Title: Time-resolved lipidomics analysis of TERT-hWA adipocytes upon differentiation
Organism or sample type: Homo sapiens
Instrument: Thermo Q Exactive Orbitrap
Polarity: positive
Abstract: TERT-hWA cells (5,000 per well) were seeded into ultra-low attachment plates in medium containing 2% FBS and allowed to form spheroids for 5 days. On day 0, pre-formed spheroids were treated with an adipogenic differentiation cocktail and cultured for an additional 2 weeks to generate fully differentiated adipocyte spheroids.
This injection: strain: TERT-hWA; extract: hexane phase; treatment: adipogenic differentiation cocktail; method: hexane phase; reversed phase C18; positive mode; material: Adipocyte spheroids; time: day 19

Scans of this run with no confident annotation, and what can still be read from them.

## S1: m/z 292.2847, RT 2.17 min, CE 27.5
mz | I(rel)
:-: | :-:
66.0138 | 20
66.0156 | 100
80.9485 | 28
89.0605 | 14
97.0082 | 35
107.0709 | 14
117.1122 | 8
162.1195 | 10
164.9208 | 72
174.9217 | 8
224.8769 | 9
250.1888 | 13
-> Composition C16H38NO3+; not identified further. A better scan would help confirm this. Some main peaks are unassigned, so the spectrum may be mixed.

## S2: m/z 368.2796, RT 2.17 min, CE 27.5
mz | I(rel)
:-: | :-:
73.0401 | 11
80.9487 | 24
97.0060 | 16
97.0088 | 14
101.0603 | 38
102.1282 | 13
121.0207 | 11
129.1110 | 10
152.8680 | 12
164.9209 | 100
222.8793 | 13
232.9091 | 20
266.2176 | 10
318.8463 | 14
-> Best ion formula, uncertain: C21H38NO4+. A better scan would help confirm this. Some main peaks are unassigned, so the spectrum may be mixed.

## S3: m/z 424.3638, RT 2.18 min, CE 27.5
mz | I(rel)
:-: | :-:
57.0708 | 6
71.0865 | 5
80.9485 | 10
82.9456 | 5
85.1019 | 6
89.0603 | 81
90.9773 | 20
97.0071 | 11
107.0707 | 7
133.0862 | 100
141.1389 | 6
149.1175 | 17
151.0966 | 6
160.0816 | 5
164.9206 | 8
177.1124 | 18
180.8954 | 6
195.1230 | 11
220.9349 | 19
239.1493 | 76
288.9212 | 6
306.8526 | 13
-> Tentatively Laureth-5, CCCCCCCCCCCCOCCOCCOCCOCCOCCO or a related isomer (C22H46O6, [M+NH4]+). Likely class: Organooxygen compounds.
Peaks:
m/z 57.0708 C4H9+
m/z 71.0865 C5H11+
m/z 85.1019 C6H13+
m/z 107.0707 C4H11O3+
m/z 149.1175 C7H17O3+
m/z 151.0966 C6H15O4+
m/z 195.1230 C8H19O5+
m/z 239.1493 C10H23O6+
Ranked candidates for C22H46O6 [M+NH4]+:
Laureth-5, CCCCCCCCCCCCOCCOCCOCCOCCOCCO (0.59)
CCCCCCCCCCC(C)OCCOCCOCCOCCOCCO (0.11)
other (0.30)

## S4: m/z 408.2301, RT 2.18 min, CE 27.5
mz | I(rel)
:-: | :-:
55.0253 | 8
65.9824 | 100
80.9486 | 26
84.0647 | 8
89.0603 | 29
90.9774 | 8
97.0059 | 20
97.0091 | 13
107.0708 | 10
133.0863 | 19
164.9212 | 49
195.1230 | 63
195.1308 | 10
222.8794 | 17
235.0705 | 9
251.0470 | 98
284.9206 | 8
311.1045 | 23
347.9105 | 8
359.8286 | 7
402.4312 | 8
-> Low-mass fragments fit 133.0863 C6H13O3+, 107.0708 C4H11O3+, 89.0603 C4H9O2+. Formula: undetermined. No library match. The spectrum may be mixed.

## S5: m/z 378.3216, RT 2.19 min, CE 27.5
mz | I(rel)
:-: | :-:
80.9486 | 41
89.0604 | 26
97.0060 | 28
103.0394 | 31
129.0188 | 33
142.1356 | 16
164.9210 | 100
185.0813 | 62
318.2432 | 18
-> Composition C20H44NO5+; not identified further. The spectrum may be mixed.

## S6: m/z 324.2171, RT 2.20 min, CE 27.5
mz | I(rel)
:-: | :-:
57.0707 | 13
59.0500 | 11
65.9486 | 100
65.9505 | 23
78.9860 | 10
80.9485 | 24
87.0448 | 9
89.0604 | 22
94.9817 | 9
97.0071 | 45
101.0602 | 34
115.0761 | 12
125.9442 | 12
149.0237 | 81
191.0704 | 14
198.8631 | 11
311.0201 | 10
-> Composition C18H30NO4+; not identified further. A better scan would help confirm this. Some main peaks are unassigned, so the spectrum may be mixed.

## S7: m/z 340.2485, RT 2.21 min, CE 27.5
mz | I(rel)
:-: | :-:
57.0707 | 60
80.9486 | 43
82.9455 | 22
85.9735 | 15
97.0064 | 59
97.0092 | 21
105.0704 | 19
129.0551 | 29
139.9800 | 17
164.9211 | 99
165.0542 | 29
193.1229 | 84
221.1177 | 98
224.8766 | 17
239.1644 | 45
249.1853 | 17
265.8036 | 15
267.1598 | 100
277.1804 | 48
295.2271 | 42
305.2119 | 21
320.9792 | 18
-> Ion C19H34NO4+, likely [M+NH4]+ of C19H30O4; structure open.
Peaks:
m/z 57.0707 C4H9+
m/z 105.0704 C8H9+
m/z 129.0551 C6H9O3+
m/z 193.1229 C12H17O2+
m/z 239.1644 C14H23O3+
m/z 249.1853 C16H25O2+ (C3H9NO2 lost)
m/z 267.1598 C15H23O4+ (C4H11N lost)
m/z 277.1804 C17H25O3+ (C2H9NO lost)
m/z 295.2271 C18H31O3+ (CH3NO lost)
m/z 305.2119 C19H29O3+ (H2O + NH3 lost)

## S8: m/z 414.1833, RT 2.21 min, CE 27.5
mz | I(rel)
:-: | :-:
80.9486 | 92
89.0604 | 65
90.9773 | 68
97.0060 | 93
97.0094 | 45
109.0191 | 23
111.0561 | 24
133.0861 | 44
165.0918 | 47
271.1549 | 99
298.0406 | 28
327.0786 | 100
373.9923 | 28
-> Low-mass fragments fit 111.0561 C5H7N2O+, 89.0604 C4H9O2+. Formula: undetermined. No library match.
